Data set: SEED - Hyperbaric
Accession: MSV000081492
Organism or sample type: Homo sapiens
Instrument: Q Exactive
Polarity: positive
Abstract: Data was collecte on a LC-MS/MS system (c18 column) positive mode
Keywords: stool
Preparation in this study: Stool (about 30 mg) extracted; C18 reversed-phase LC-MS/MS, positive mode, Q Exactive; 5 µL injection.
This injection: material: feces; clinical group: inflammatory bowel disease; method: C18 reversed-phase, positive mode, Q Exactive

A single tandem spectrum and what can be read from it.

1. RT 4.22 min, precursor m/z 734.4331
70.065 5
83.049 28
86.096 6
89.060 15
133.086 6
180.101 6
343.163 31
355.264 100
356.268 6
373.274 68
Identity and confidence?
Fragments with one fitting formula: 133.086 C6H13O3+, 89.060 C4H9O2+, 86.096 C5H12N+, 83.049 C5H7O+, 70.065 C4H8N+.
